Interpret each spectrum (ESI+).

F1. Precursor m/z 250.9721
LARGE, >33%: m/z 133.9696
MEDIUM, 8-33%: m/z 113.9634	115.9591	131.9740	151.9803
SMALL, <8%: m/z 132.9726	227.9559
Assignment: Reads as inorganic or metal-containing ion. Observed at 2.7 min.

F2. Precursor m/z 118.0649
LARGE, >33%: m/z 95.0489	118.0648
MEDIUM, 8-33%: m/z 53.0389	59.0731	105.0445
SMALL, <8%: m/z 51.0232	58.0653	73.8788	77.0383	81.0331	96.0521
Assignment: Tentative composition C8H8N+. Observed at 2.8 min.

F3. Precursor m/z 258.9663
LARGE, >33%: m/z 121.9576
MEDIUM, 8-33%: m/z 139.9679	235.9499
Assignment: Reads as inorganic or metal-containing ion. Observed at 2.8 min.

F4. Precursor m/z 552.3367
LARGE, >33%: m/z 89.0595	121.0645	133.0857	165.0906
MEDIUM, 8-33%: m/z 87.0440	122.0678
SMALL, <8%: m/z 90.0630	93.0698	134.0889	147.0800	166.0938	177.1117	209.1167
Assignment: Likely OCCOCCOCCOCCOCCOCCOCCOCCOCCOCCOc1ccccc1 (C26H46O11, [M+NH4]+). Observed at 2.8 min.
Ranked candidates for C26H46O11 [M+NH4]+: OCCOCCOCCOCCOCCOCCOCCOCCOCCOCCOc1ccccc1: 0.73 | other: 0.27

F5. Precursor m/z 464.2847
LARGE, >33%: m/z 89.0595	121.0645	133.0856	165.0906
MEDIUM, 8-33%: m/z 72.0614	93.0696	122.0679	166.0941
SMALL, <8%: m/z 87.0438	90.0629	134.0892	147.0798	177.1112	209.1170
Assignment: [M+NH4]+ of C22H38O9; best candidate, uncertain: OCCOCCOCCOCCOCCOCCOCCOCCOc1ccccc1. Observed at 2.8 min.
Ranked candidates for C22H38O9 [M+NH4]+: OCCOCCOCCOCCOCCOCCOCCOCCOc1ccccc1: 0.66 | other: 0.34

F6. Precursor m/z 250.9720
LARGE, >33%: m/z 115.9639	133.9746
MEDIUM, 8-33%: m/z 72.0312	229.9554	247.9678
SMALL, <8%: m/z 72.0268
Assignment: Reads as inorganic or metal-containing ion. Observed at 2.8 min.

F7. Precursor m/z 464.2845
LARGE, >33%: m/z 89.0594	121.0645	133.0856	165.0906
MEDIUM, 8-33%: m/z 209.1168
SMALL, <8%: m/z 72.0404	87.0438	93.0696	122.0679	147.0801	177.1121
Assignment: [M+NH4]+ of C22H38O9; best candidate, uncertain: OCCOCCOCCOCCOCCOCCOCCOCCOc1ccccc1. Observed at 2.8 min.
Ranked candidates for C22H38O9 [M+NH4]+: OCCOCCOCCOCCOCCOCCOCCOCCOc1ccccc1: 0.67 | other: 0.33

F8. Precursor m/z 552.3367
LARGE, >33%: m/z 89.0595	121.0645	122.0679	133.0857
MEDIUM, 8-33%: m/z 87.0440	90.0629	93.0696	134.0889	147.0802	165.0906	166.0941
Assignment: Tentatively OCCOCCOCCOCCOCCOCCOCCOCCOCCOCCOc1ccccc1 or a related isomer (C26H46O11, [M+NH4]+). Observed at 2.8 min.
Ranked candidates for C26H46O11 [M+NH4]+: OCCOCCOCCOCCOCCOCCOCCOCCOCCOCCOc1ccccc1: 0.42 | other: 0.58

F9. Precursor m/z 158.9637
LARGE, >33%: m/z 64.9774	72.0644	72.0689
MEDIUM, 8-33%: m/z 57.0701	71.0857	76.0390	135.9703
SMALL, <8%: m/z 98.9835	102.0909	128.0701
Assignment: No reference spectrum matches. No confident formula. Observed at 2.8 min.

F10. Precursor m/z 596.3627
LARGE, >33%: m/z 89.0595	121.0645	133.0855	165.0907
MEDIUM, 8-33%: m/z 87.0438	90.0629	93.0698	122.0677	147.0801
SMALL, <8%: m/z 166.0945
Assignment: Likely OCCOCCOCCOCCOCCOCCOCCOCCOCCOCCOCCOc1ccccc1 (C28H50O12, [M+NH4]+). Observed at 2.8 min.
Ranked candidates for C28H50O12 [M+NH4]+: OCCOCCOCCOCCOCCOCCOCCOCCOCCOCCOCCOc1ccccc1: 0.76 | other: 0.24

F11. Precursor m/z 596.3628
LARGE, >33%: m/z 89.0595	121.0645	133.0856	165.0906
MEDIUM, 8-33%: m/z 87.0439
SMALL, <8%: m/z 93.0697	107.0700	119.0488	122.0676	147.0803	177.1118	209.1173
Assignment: Likely OCCOCCOCCOCCOCCOCCOCCOCCOCCOCCOCCOc1ccccc1 (C28H50O12, [M+NH4]+). Observed at 2.8 min.
Ranked candidates for C28H50O12 [M+NH4]+: OCCOCCOCCOCCOCCOCCOCCOCCOCCOCCOCCOc1ccccc1: 0.77 | other: 0.23

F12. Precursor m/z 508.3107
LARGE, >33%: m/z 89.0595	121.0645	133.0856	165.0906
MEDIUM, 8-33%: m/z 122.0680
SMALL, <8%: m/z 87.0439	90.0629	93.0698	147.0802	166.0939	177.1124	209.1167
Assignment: Likely OCCOCCOCCOCCOCCOCCOCCOCCOCCOc1ccccc1 (C24H42O10, [M+NH4]+). Observed at 2.9 min.
Ranked candidates for C24H42O10 [M+NH4]+: OCCOCCOCCOCCOCCOCCOCCOCCOCCOc1ccccc1: 0.76 | other: 0.24

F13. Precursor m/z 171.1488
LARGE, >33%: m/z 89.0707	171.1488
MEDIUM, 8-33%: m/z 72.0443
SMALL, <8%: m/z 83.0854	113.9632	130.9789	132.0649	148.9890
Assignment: C9H19N2O+; most likely C9H18N2O as [M+H]+. No structure assigned. Observed at 2.9 min.
Ranked candidates for C9H18N2O [M+H]+: 3-Cyclohexyl-1,1-dimethylurea, CN(C)C(=O)NC1CCCCC1: 0.16 | other: 0.84

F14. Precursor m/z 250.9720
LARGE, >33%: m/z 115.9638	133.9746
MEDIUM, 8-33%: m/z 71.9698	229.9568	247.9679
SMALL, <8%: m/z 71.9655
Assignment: Reads as inorganic or metal-containing ion. Observed at 2.9 min.

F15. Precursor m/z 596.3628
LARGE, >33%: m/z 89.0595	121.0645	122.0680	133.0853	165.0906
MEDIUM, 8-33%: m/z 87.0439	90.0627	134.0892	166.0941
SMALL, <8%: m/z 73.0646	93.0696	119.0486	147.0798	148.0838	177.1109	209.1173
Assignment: Likely OCCOCCOCCOCCOCCOCCOCCOCCOCCOCCOCCOc1ccccc1 (C28H50O12, [M+NH4]+). Observed at 2.9 min.
Ranked candidates for C28H50O12 [M+NH4]+: OCCOCCOCCOCCOCCOCCOCCOCCOCCOCCOCCOc1ccccc1: 0.74 | other: 0.26

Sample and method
Species: Staphylococcus aureus
MS platform: Q Exactive Plus
Strain: SA113
Extract: trypsin digest in MeOH/H2O 1:1
Material: purified lipoprotein Lpl1 tryptic digest
Dataset: Staphylococcus aureus lipopeptides
Keywords: Staphylococcus aureus, lipopeptides, septic arthritis
